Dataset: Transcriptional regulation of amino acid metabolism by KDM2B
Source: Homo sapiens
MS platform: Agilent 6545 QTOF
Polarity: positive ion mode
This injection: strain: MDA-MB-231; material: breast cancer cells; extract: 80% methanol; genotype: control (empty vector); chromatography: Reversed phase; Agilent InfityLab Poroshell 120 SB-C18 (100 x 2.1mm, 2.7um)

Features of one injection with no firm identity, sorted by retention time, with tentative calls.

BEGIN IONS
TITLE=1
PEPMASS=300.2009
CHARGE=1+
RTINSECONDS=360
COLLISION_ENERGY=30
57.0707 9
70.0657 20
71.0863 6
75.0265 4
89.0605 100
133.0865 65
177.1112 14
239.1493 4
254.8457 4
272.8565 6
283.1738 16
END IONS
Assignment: Likely Hexaethylene glycol, OCCOCCOCCOCCOCCOCCO (C12H26O7, [M+NH4]+). Class: Organooxygen compounds. Estimated probability 0.83.
Assigned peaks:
  239.1493 = C10H23O6+ (piece *OCCOCCOCCOCCOCCO)
  133.0865 = C6H13O3+ (piece *CCOCCOCCO)
  89.0605 = C4H9O2+ (piece *CCOCCO)
  71.0863 = C5H11+
  57.0707 = C4H9+
Possible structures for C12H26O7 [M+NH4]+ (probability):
  0.83 Hexaethylene glycol, OCCOCCOCCOCCOCCOCCO
  0.17 something else

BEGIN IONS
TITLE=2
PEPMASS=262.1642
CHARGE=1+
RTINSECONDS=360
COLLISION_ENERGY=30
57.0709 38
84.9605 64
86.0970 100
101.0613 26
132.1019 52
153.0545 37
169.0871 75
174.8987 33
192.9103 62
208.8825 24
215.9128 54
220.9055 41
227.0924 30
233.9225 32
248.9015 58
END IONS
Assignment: Tentative composition C12H24NO5+.

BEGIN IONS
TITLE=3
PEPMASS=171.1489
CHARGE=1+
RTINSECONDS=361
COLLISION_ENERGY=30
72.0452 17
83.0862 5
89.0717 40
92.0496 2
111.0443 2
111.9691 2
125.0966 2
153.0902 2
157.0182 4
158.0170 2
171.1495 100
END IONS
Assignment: Tentatively 3-Cyclohexyl-1,1-dimethylurea, CN(C)C(=O)NC1CCCCC1 (C9H18N2O, [M+H]+). Estimated probability 0.64.
Assigned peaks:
  171.1495 = C9H19N2O+ precursor
  125.0966 = C8H13O+ (loss of CH6N2)
  92.0496 = C6H6N+ (loss of C3H13NO)
  89.0717 = C3H9N2O+ (loss of C6H10)
  83.0862 = C6H11+ (loss of C3H8N2O)
  72.0452 = C3H6NO+ (loss of C6H13N)
Possible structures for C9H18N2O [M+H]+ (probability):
  0.64 3-Cyclohexyl-1,1-dimethylurea, CN(C)C(=O)NC1CCCCC1
  0.36 something else

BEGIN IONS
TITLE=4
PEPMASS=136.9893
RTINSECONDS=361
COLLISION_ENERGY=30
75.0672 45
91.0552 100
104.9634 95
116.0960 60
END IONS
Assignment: Probably not a sample metabolite as such: iron adduct ion, FeC2H9O3+. This scan alone may not settle the call. Estimated probability 0.93.

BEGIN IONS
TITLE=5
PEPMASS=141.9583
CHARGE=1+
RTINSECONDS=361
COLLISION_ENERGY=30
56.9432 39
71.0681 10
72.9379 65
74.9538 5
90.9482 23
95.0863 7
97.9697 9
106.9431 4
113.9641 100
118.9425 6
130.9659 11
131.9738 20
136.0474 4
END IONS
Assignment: Likely inorganic or metal-containing ion. Estimated probability 0.80.

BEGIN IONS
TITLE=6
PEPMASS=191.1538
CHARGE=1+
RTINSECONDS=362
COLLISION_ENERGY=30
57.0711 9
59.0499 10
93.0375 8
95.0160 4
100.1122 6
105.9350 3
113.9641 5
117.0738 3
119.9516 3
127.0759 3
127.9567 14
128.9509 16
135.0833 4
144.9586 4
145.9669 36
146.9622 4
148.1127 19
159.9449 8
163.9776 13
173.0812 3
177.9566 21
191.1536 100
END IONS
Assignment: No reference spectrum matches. Formula: undetermined. Small ions: 148.1127 C10H14N+, 100.1122 C6H14N+.

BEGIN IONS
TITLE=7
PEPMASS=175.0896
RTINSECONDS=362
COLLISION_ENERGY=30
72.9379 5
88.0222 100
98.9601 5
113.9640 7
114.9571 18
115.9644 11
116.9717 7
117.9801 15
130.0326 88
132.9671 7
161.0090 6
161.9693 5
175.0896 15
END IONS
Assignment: C7H15N2OS+; most likely C7H14N2OS as [M+H]+. No structure assigned. Estimated probability 0.88.
Assigned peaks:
  175.0896 = C7H15N2OS+ precursor
  130.0326 = C5H8NOS+ (loss of C2H7N)
  88.0222 = C3H6NS+ (loss of C4H9NO)
Possible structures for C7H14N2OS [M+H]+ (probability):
  0.36 N,N-dimethylmorpholine-4-carbothioamide, CN(C)C(=S)N1CCOCC1
  0.64 something else

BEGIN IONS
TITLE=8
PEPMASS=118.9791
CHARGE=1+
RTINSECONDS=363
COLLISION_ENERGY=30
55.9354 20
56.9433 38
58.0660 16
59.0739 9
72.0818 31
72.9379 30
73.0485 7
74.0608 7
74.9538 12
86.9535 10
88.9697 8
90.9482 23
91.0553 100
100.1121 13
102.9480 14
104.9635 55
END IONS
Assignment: Likely inorganic or metal-containing ion. This scan alone may not settle the call. Estimated probability 0.78.

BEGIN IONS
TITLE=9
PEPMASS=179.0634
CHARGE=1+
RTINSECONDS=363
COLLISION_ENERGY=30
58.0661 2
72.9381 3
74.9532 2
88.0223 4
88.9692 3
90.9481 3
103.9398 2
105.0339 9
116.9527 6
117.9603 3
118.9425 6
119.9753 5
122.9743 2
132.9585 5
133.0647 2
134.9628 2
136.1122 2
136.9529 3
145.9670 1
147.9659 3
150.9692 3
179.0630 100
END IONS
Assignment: Likely inorganic or metal-containing ion. Estimated probability 0.80.

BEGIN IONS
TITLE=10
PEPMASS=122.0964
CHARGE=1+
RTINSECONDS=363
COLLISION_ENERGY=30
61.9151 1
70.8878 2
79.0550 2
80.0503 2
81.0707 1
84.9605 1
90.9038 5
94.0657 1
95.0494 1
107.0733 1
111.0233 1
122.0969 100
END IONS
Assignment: Composition C8H12N+; not identified further.

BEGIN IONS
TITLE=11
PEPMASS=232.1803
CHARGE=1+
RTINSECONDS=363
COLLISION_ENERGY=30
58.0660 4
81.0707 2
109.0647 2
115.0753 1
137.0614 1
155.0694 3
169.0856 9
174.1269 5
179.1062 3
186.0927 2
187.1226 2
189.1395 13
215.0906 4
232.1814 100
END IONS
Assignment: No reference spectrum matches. Formula: undetermined. Neutral losses: C2H7N to 187.1226. Small ions: 81.0707 C6H9+, 58.0660 C3H8N+.

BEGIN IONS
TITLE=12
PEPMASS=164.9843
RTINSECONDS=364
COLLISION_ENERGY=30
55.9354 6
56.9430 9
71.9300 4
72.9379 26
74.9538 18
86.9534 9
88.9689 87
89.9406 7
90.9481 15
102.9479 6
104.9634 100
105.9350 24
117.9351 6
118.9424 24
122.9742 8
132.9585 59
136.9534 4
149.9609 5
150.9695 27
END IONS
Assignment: Likely inorganic or metal-containing ion. Estimated probability 0.80.

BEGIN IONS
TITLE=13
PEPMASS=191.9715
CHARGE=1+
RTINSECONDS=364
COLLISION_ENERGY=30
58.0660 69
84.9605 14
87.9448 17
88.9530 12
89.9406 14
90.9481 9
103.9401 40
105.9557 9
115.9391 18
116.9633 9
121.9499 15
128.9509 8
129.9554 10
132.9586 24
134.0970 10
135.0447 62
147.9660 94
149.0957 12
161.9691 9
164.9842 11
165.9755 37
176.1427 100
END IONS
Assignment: Likely inorganic or metal-containing ion. Estimated probability 0.80.

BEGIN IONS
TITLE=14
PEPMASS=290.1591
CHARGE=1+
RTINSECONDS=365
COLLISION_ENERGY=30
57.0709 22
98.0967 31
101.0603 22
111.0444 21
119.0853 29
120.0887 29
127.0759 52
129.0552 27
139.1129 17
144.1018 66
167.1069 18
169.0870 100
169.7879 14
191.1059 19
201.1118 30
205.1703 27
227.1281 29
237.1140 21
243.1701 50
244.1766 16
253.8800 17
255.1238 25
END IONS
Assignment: Tentative composition C13H24NO6+. Estimated probability 0.73.
Assigned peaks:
  255.1238 = C13H19O5+ (loss of H2O + NH3)
  237.1140 = C13H17O4+ (loss of 2 H2O + NH3)
  227.1281 = C12H19O4+ (loss of CH5NO2)
  169.0870 = C9H13O3+
  167.1069 = C10H15O2+
  144.1018 = C7H14NO2+
  139.1129 = C9H15O+
  129.0552 = C6H9O3+
  127.0759 = C7H11O2+
  119.0853 = C9H11+
  111.0444 = C6H7O2+
  101.0603 = C5H9O2+
  98.0967 = C6H12N+
  57.0709 = C4H9+

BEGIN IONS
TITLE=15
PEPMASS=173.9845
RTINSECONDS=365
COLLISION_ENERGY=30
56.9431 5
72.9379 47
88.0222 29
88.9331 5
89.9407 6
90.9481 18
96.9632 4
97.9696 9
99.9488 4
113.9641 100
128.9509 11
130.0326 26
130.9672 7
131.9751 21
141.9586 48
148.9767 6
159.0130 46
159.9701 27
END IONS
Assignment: Likely inorganic or metal-containing ion. Estimated probability 0.80.

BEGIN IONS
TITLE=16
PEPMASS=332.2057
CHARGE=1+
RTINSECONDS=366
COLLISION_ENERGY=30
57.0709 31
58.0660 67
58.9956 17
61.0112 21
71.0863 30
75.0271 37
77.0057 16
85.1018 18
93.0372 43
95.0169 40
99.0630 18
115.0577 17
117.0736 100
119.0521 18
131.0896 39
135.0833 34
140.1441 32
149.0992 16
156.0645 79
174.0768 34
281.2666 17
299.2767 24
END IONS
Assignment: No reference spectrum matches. Formula: undetermined. Small ions: 174.0768 C7H12NO4+, 140.1441 C9H18N+, 85.1018 C6H13+, 71.0863 C5H11+.

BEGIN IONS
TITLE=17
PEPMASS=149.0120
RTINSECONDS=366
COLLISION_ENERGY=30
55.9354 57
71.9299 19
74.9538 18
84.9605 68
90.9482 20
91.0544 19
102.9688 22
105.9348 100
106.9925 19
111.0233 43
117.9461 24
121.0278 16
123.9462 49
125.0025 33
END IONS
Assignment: Likely inorganic or metal-containing ion. Estimated probability 0.80.

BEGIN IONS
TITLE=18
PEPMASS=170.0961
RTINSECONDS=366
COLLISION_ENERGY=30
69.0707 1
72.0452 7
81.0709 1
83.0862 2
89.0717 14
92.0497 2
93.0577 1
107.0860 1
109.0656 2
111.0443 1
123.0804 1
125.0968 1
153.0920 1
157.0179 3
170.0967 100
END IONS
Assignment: Composition C12H12N+; not identified further.

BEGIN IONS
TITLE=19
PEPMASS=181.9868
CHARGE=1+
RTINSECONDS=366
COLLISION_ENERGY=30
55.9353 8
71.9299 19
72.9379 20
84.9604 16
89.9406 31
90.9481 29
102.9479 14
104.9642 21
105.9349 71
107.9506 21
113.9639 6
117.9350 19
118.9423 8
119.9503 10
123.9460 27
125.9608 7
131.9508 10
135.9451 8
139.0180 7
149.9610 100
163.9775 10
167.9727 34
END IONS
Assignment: Likely inorganic or metal-containing ion. Estimated probability 0.80.

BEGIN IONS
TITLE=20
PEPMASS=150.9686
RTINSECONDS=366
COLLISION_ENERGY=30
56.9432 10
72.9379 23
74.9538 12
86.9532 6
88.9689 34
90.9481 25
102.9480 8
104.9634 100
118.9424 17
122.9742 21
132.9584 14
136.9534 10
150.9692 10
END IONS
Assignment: Likely inorganic or metal-containing ion. Estimated probability 0.80.

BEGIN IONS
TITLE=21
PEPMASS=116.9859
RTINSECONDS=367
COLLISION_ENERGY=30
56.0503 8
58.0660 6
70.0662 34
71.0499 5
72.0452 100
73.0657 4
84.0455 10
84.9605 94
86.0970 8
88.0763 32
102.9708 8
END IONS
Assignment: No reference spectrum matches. Formula: undetermined. Neutral losses: CH4O to 84.9605.

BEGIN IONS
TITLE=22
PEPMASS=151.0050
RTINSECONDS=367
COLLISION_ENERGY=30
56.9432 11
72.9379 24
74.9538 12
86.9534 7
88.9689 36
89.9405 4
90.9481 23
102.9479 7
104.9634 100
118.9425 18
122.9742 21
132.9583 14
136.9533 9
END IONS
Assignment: Likely inorganic or metal-containing ion. Estimated probability 0.80.
